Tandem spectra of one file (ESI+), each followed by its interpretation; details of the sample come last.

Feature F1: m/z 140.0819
98.0718 100 C4H8N3+ loss of C2H2O
122.0715 44 C6H8N3+ loss of H2O
140.0819 41 C6H10N3O+ precursor
99.0558 17 C4H7N2O+ loss of C2H3N
116.9722 17
95.0609 15 C5H7N2+ loss of CH3NO
58.0295 10 C2H4NO+ loss of C4H6N2
74.0971 9
97.0766 8 C5H9N2+ loss of HNCO
99.0921 7
71.0611 6 C3H7N2+ loss of C3H3NO
81.0454 6 C4H5N2+ loss of C2H5NO
99.0752 5
118.9678 5
Call: Likely formula C6H9N3O ([M+H]+, ion C6H10N3O+). Observed at 444 s.

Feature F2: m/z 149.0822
67.0299 100 C3H3N2+ loss of C4H6N2
149.0823 24 C7H9N4+ precursor
108.0686 17 C6H8N2+•
107.0608 13 C6H7N2+ loss of CH2N2
109.0764 12 C6H9N2+ loss of CN2
122.0716 11 C6H8N3+ loss of HCN
108.0561 8 C5H6N3+ loss of C2H3N
66.0346 6 C4H4N+ loss of C3H5N3
111.0794 5
110.0844 5
68.0502 5 C4H6N+ loss of C3H3N3
140.0819 4
110.0718 4 C5H8N3+ loss of C2HN
68.0332 4
Call: Likely formula C7H8N4 ([M+H]+, ion C7H9N4+). Observed at 446 s.
Ranked candidates for C7H8N4 [M+H]+: (2,6-dimethylpyrimidin-4-yl)cyanamide, Cc1cc(NC#N)nc(C)n1 (22%) | (4,6-Dimethylpyrimidin-2-yl)cyanamide, Cc1cc(C)nc(NC#N)n1 (14%) | 5,7-dimethyl-[1,2,4]triazolo[1,5-a]pyrimidine, Cc1cc(C)n2ncnc2n1 (10%) | other (54%)

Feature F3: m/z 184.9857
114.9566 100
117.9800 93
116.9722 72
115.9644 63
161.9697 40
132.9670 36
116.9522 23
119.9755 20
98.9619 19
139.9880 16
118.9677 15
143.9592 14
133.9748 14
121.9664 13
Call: Reads as inorganic or metal-containing ion. A better scan would help confirm this. Observed at 448 s.

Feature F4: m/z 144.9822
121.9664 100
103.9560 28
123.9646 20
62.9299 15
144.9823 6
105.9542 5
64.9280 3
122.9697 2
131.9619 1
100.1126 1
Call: Reads as inorganic or metal-containing ion. Observed at 451 s.

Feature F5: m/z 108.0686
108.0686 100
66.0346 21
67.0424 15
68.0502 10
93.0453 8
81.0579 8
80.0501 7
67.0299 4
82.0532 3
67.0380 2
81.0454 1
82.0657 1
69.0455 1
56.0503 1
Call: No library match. Formula: undetermined. Neutral losses: HCN to 81.0579. Observed at 452 s.

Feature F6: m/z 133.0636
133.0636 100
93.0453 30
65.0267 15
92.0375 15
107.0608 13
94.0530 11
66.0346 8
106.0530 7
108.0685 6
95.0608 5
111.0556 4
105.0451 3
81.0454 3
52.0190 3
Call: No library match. Formula: undetermined. Neutral losses: HCN to 106.0530. Observed at 453 s.

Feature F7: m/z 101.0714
59.0612 100 C2H7N2+ loss of C2H2O
60.0452 17 C2H6NO+ loss of C2H3N
101.0714 8 C4H9N2O+ precursor
58.0660 6 C3H8N+ loss of HNCO
56.0503 5 C3H6N+ loss of CH3NO
84.0814 4
72.0689 2
72.0815 1
83.0610 1
74.0971 1
Call: Likely formula C4H8N2O ([M+H]+, ion C4H9N2O+). Observed at 453 s.

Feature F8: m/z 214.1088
174.0903 100 C9H10N4+•
173.0824 65 C9H9N4+ loss of C2H3N
132.0559 33 C7H6N3+ loss of C4H6N2
214.1087 33 C11H12N5+ precursor
175.0983 25 C9H11N4+ loss of C2HN
134.0715 23 C7H8N3+ loss of C4H4N2
133.0638 23 C7H7N3+•
122.0717 15 C6H8N3+ loss of C5H4N2
146.0717 11 C8H8N3+ loss of C3H4N2
91.0297 10 C5H3N2+ loss of C6H9N3
192.0196 10
97.0766 10 C5H9N2+ loss of C6H3N3
148.0872 10 C8H10N3+ loss of C3H2N2
95.0610 8 C5H7N2+ loss of C6H5N3
Call: Ion formula C11H12N5+; adduct and structure open. A better scan would help confirm this. Observed at 455 s.

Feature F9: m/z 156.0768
110.0716 100 C5H8N3+ loss of CH2O2
69.0455 26 C3H5N2+ loss of C3H5NO2
87.0559 17 C3H7N2O+ loss of C3H3NO
97.0765 15 C5H9N2+ loss of CHNO2
114.1029 14
70.0659 11 C4H8N+ loss of C2H2N2O2
112.0874 11 C5H10N3+ loss of CO2
98.0969 10
138.1026 10
72.0815 9 C4H10N+ loss of C2N2O2
111.0921 8
91.8872 7
140.1183 6
85.0766 6 C4H9N2+ loss of C2HNO2
Call: Tentatively histidine, NC(Cc1c[nH]cn1)C(=O)O (C6H9N3O2, [M+H]+). Observed at 455 s.
Ranked candidates for C6H9N3O2 [M+H]+: histidine, NC(Cc1c[nH]cn1)C(=O)O (63%) | other (37%)

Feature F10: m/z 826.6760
264.2686 100 C18H34N+
265.2721 18
252.2685 16 C17H34N+
282.2792 7 C18H36NO+
253.2718 4
81.0705 4
67.0550 3
95.0860 3
109.1015 2
69.0707 2
615.4805 2
628.6026 2
93.0705 2
349.6566 2
Call: Probably HexCer 42:2;O3, C48H91NO9, as [M+H]+. Observed at 457 s.

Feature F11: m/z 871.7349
264.2687 100 C18H34N+
265.2720 23
252.2684 16 C17H34N+
282.2788 10
81.0704 8 C6H9+
91.8890 7
91.8861 7
95.0861 5 C7H11+
706.6536 5
812.8349 4
320.1053 4
425.2106 4
333.3384 4
67.0551 4
Call: Ion formula probably C50H99N2O9+. Observed at 460 s.

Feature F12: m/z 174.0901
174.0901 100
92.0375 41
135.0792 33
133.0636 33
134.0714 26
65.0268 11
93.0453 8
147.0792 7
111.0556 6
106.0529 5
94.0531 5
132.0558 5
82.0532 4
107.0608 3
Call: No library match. Formula: undetermined. Neutral losses: HCN to 147.0792. Observed at 461 s.

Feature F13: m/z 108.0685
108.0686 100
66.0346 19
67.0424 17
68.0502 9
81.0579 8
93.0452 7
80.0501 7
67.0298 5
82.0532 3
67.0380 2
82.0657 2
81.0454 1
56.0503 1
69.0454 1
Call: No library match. Formula: undetermined. Neutral losses: HCN to 81.0579. Observed at 462 s.

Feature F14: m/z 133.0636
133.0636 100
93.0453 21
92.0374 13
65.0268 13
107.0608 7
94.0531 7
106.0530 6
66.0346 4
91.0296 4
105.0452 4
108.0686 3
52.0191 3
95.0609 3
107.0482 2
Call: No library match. Formula: undetermined. Neutral losses: HCN to 106.0530. Observed at 463 s.

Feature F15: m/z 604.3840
177.1275 100 C12H17O+ (*Cc1cc(C)c(O)c(C(C)(C)C)c1)
263.1642 66 C16H23O3+ (*CCOC(=O)CCc1cc(C)c(O)c(C(C)(C)C)c1)
207.1015 51 C12H15O3+
87.0446 45 C4H7O2+
121.0652 17 C8H9O+
178.1308 11
208.1045 8
163.0751 7 C10H11O2+
529.5188 6
301.0439 6
172.8485 6
360.7467 5
352.7361 5
249.7203 5
Call: Likely Cc1cc(CCC(=O)OCCOCCOCCOC(=O)CCc2cc(C)c(O)c(C(C)(C)C)c2)cc(C(C)(C)C)c1O (C34H50O8, [M+NH4]+). Class: Benzene and substituted derivatives. Observed at 464 s.
Ranked candidates for C34H50O8 [M+NH4]+: Cc1cc(CCC(=O)OCCOCCOCCOC(=O)CCc2cc(C)c(O)c(C(C)(C)C)c2)cc(C(C)(C)C)c1O (84%) | other (16%)

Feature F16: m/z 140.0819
98.0718 100 C4H8N3+ loss of C2H2O
122.0715 42 C6H8N3+ loss of H2O
140.0819 35 C6H10N3O+ precursor
95.0609 19 C5H7N2+ loss of CH3NO
99.0558 15 C4H7N2O+ loss of C2H3N
97.0765 15 C5H9N2+ loss of HNCO
123.0919 14
71.0611 10 C3H7N2+ loss of C3H3NO
58.0296 10 C2H4NO+ loss of C4H6N2
99.0921 9
113.9640 9
56.0503 8 C3H6N+ loss of C3H4N2O
81.0453 7 C4H5N2+ loss of C2H5NO
82.0657 6 C5H8N+ loss of CH2N2O
Call: Likely formula C6H9N3O ([M+H]+, ion C6H10N3O+). Observed at 466 s.

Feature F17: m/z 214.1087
174.0904 100 C9H10N4+•
173.0823 95 C9H9N4+ loss of C2H3N
214.1087 45 C11H12N5+ precursor
132.0558 45 C7H6N3+ loss of C4H6N2
134.0714 37 C7H8N3+ loss of C4H4N2
175.0986 27 C9H11N4+ loss of C2HN
133.0636 23 C7H7N3+•
174.0777 17 C8H8N5+ loss of C3H4
136.0870 16 C7H10N3+ loss of C4H2N2
187.0983 15 C10H11N4+ loss of HCN
146.0712 14 C8H8N3+ loss of C3H4N2
107.0608 14 C6H7N2+ loss of C5H5N3
122.0715 13 C6H8N3+ loss of C5H4N2
97.0766 13 C5H9N2+ loss of C6H3N3
Call: Ion formula C11H12N5+; adduct and structure open. A better scan would help confirm this. Observed at 467 s.

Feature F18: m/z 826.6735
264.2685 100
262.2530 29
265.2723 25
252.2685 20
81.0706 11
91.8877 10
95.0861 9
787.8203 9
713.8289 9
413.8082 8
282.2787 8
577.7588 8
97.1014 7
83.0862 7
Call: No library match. Formula: undetermined. Observed at 468 s.

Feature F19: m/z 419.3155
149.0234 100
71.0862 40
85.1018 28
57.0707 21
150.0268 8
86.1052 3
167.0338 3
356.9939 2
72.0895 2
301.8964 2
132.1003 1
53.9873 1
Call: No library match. Formula: undetermined. Observed at 470 s.

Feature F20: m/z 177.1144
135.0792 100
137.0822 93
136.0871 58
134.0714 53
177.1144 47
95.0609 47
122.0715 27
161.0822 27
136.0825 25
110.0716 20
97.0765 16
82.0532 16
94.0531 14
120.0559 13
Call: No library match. Formula: undetermined. Observed at 470 s.

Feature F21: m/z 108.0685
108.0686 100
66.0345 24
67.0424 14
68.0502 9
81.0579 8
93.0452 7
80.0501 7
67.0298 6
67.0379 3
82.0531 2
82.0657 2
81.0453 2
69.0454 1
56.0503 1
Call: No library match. Formula: undetermined. Neutral losses: HCN to 81.0579. Observed at 473 s.

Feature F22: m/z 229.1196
188.1058 100 C10H12N4+•
147.0666 94 C7H7N4+ loss of C4H6N2
188.0933 52 C9H10N5+ loss of C2H3N
187.0978 42 C10H11N4+ loss of CH2N2
229.1196 39 C11H13N6+ precursor
106.0404 33 C5H4N3+ loss of C6H9N3
149.0822 19 C7H9N4+ loss of C4H4N2
147.0792 16 C8H9N3+•
148.0872 15 C8H10N3+ loss of C3H3N3
122.0716 14 C6H8N3+ loss of C5H5N3
202.1089 11 C10H12N5+ loss of HCN
97.0766 10 C5H9N2+ loss of C6H4N4
110.0717 10 C5H8N3+ loss of C6H5N3
81.0453 10 C4H5N2+ loss of C7H8N4
Call: Ion formula probably C11H13N6+. The call may need more than this one scan. Observed at 473 s.

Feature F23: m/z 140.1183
98.0717 100 C4H8N3+ loss of C3H6
122.0715 47
95.0609 28 C5H7N2+ loss of C2H7N
140.1182 25 C7H14N3+ precursor
99.0557 15
123.0919 15 C7H11N2+ loss of NH3
97.0765 14 C5H9N2+ loss of C2H5N
116.9722 11
56.0503 9 C3H6N+ loss of C4H8N2
99.0921 9 C5H11N2+ loss of C2H3N
82.0658 9 C5H8N+ loss of C2H6N2
100.0509 8
81.0453 8 C4H5N2+ loss of C3H9N
59.0612 8 C2H7N2+ loss of C5H7N
Call: Likely formula C7H13N3 ([M+H]+, ion C7H14N3+). Observed at 475 s.

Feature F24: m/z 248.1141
161.0822 100 C8H9N4+ loss of C3H5NO2
179.0927 64 C8H11N4O+ loss of C3H3NO
137.0822 53 C6H9N4+ loss of C5H5NO2
220.1194 21 C10H14N5O+ loss of CO
124.0871 14 C6H10N3+ loss of C5H4N2O2
207.0877 10 C9H11N4O2+ loss of C2H3N
162.0855 9
165.0773 8 C7H9N4O+ loss of C4H5NO
91.8874 7
95.0608 7 C5H7N2+ loss of C6H7N3O2
110.0717 5 C5H8N3+ loss of C6H6N2O2
112.0872 5 C5H10N3+ loss of C6H4N2O2
120.0557 5 C6H6N3+ loss of C5H8N2O2
163.0981 5 C8H11N4+ loss of C3H3NO2
Call: Ion formula probably C11H14N5O2+. Observed at 476 s.

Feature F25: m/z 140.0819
98.0718 100 C4H8N3+ loss of C2H2O
122.0715 47 C6H8N3+ loss of H2O
95.0609 34 C5H7N2+ loss of CH3NO
140.0819 32 C6H10N3O+ precursor
97.0766 16 C5H9N2+ loss of HNCO
123.0919 16
99.0558 15 C4H7N2O+ loss of C2H3N
71.0611 11 C3H7N2+ loss of C3H3NO
82.0658 11 C5H8N+ loss of CH2N2O
56.0503 10 C3H6N+ loss of C3H4N2O
99.0922 10
116.9722 9
81.0454 9 C4H5N2+ loss of C2H5NO
58.0659 8 C3H8N+ loss of C3H2N2O
Call: Likely formula C6H9N3O ([M+H]+, ion C6H10N3O+). Observed at 476 s.

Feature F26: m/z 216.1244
134.0714 100 C7H8N3+ loss of C4H6N2
175.0981 95 C9H11N4+ loss of C2H3N
216.1246 92 C11H14N5+ precursor
176.0934 50 C8H10N5+ loss of C3H4
174.0905 41 C9H10N4+•
200.1056 28 C11H12N4+•
122.0716 28 C6H8N3+ loss of C5H6N2
135.0665 27 C6H7N4+ loss of C5H7N
97.0765 26 C5H9N2+ loss of C6H5N3
81.0454 24 C4H5N2+ loss of C7H9N3
136.0870 21 C7H10N3+ loss of C4H4N2
173.0825 21 C9H9N4+ loss of C2H5N
200.0934 20 C10H10N5+ loss of CH4
107.0608 18 C6H7N2+ loss of C5H7N3
Call: Ion formula C11H14N5+; adduct and structure open. A better scan would help confirm this. Observed at 477 s.

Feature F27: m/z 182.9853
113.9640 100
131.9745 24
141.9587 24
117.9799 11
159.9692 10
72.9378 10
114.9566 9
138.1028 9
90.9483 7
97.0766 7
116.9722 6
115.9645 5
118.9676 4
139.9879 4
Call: Reads as inorganic or metal-containing ion. Observed at 478 s.

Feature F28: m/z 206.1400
137.0822 100 C6H9N4+ loss of C4H7N
206.1400 62 C10H16N5+ precursor
179.0929 60
73.0655 40
148.0869 37 C8H10N3+ loss of C2H6N2
165.1137 36 C8H13N4+ loss of C2H3N
164.0934 36 C7H10N5+ loss of C3H6
189.1136 34 C10H13N4+ loss of NH3
95.0609 33 C5H7N2+ loss of C5H9N3
112.0872 30 C5H10N3+ loss of C5H6N2
161.0823 29 C8H9N4+ loss of C2H7N
122.0715 27 C6H8N3+ loss of C4H8N2
109.0765 26 C6H9N2+ loss of C4H7N3
97.0765 25 C5H9N2+ loss of C5H7N3
Call: Ion formula probably C10H16N5+. Observed at 479 s.

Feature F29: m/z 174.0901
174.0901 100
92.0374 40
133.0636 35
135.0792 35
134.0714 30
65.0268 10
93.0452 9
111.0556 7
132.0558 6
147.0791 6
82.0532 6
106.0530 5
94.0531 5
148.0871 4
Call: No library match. Formula: undetermined. Neutral losses: HCN to 147.0791. Observed at 481 s.

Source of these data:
Mass spectrometer: Q Exactive
Study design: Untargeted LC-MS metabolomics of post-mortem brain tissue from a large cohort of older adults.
Run type: blank
Dataset: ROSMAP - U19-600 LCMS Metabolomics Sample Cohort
